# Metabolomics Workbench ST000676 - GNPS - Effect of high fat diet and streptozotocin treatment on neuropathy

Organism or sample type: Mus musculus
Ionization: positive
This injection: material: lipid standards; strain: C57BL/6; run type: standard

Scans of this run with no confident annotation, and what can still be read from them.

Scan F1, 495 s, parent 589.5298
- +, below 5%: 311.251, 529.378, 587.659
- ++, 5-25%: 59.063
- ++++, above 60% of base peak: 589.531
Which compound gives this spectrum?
Composition C37H69N2O3+; not identified further. This ion alone may not settle the call.

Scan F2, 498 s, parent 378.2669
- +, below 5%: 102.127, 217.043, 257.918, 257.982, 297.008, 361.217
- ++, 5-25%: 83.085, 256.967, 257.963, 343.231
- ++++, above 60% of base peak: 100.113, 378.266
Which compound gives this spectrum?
Precursor loses H2O + NH3 to 343.231. Likely formula C22H35NO4 ([M+H]+, ion C22H36NO4+). This scan alone may not settle the call.
Ranked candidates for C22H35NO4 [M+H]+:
- CCCCCCCCOC(=O)c1ccccc1C(=O)OCCN(CC)CC (11%)
- none of these (89%)

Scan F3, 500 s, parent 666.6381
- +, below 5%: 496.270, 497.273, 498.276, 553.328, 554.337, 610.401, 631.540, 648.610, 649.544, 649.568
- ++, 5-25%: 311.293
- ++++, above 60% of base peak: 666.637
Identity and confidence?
Ion formula probably C42H84NO4+.
Ranked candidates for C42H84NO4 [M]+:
- dimethylbis[2-(octadecanoyloxy)ethyl]azanium, CCCCCCCCCCCCCCCCCC(=O)OCC[N+](C)(C)CCOC(=O)CCCCCCCCCCCCCCCCC (36%)
- none of these (64%)

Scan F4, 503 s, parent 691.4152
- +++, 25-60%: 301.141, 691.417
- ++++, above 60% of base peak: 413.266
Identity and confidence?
Composition C40H60NaO8+; not identified further. This scan alone may not settle the call.

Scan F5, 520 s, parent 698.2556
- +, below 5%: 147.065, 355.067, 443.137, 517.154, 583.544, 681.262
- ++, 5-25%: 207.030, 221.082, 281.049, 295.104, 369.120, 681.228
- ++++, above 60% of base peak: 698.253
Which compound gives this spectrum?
Reads as siloxane background ion.

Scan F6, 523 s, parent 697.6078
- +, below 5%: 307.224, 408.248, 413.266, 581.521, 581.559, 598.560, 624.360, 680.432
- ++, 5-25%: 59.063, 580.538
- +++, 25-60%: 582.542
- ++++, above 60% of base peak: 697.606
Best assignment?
Reads as inorganic or metal-containing ion.

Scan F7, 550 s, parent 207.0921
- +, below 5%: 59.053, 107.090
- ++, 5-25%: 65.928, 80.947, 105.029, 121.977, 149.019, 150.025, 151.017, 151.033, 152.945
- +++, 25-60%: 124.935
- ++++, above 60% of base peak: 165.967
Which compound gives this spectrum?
Likely calcium adduct ion: CaC8H18NONa+.

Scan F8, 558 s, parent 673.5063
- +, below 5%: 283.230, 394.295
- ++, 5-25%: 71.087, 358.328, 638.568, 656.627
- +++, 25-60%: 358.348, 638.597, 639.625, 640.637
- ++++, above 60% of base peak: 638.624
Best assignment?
Reads as inorganic or metal-containing ion. This scan alone may not settle the call.

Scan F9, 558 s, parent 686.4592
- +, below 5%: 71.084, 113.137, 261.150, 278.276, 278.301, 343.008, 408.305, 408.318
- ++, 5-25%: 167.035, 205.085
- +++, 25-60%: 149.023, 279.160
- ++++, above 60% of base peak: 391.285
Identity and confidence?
Ion formula probably C40H64NO8+. This ion alone may not settle the call.

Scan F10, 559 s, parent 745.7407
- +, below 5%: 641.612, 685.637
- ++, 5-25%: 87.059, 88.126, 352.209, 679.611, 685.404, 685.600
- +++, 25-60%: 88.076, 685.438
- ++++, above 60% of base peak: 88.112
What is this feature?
Small ions: 88.112 C5H14N+, 88.076 C4H10NO+.

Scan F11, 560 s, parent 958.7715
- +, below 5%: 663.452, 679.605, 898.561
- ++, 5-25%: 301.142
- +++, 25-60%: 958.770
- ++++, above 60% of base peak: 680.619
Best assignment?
Ion formula probably C56H105NNaO9+. This ion alone may not settle the call.

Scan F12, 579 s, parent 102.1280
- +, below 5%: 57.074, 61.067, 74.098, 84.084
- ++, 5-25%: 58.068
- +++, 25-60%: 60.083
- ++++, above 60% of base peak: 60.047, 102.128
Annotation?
Ion formula probably C6H16N+.

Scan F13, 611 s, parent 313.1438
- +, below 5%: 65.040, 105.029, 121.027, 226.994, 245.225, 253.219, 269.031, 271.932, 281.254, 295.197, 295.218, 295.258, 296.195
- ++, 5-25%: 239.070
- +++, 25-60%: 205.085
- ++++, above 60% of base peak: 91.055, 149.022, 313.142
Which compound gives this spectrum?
[M+H]+ of C19H20O4; probably Benzyl butyl phthalate, CCCCOC(=O)c1ccccc1C(=O)OCc1ccccc1 or a near isomer. Likely class: Benzene and substituted derivatives.
Ranked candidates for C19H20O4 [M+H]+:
- Benzyl butyl phthalate, CCCCOC(=O)c1ccccc1C(=O)OCc1ccccc1 (72%)
- none of these (28%)

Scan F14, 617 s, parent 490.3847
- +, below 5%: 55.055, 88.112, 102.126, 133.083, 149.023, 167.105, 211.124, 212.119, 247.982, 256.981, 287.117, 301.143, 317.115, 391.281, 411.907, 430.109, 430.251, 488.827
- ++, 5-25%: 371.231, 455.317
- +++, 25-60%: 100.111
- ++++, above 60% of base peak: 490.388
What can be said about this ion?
Small ions: 100.111 C6H14N+, 88.112 C5H14N+, 55.055 C4H7+.

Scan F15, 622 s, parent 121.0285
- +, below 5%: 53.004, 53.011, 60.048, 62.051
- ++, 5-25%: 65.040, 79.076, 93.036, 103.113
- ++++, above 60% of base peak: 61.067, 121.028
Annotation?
Composition C7H5O2+; not identified further.

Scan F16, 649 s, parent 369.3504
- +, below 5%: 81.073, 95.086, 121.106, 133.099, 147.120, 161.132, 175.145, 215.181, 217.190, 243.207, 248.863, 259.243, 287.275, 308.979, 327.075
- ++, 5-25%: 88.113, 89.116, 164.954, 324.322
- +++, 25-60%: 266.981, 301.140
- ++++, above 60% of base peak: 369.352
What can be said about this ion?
Ion formula probably C27H45+. This scan alone may not settle the call.

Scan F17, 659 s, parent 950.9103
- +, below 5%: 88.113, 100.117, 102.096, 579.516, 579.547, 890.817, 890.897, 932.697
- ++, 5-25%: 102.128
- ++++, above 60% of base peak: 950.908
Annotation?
Ion formula probably C60H120NO6+.

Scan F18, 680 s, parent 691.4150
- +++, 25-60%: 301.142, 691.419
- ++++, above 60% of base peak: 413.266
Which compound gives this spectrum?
Ion formula probably C40H60NaO8+. This scan alone may not settle the call.

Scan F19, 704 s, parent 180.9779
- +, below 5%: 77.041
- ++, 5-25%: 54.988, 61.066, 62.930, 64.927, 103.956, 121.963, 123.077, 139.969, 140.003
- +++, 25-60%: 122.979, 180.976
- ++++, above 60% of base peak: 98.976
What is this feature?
Reads as inorganic or metal-containing ion.

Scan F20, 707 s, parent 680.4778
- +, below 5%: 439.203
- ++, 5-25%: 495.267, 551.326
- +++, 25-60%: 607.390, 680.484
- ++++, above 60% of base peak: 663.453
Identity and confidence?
Precursor loses NH3 to 663.453. [M+NH4]+ of C42H63O4P; probably Tris(2,4-di-tert-butylphenyl)phosphate, CC(C)(C)c1ccc(OP(=O)(Oc2ccc(C(C)(C)C)cc2C(C)(C)C)Oc2ccc(C(C)(C)C)cc2C(C)(C)C)c(C(C)(C)C)c1 or a near isomer. Likely class: Organic phosphoric acids and derivatives.
Ranked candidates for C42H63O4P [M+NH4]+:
- Tris(2,4-di-tert-butylphenyl)phosphate, CC(C)(C)c1ccc(OP(=O)(Oc2ccc(C(C)(C)C)cc2C(C)(C)C)Oc2ccc(C(C)(C)C)cc2C(C)(C)C)c(C(C)(C)C)c1 (36%)
- tris(3,5-ditert-butylphenyl) phosphate, CC(C)(C)c1cc(OP(=O)(Oc2cc(C(C)(C)C)cc(C(C)(C)C)c2)Oc2cc(C(C)(C)C)cc(C(C)(C)C)c2)cc(C(C)(C)C)c1 (4%)
- none of these (60%)

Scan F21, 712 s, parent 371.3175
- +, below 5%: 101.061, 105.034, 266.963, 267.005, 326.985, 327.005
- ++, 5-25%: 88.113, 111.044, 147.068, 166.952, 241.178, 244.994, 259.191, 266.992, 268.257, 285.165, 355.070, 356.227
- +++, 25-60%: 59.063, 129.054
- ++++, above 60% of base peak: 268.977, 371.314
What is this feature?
Ion formula probably C22H43O4+. This scan alone may not settle the call.
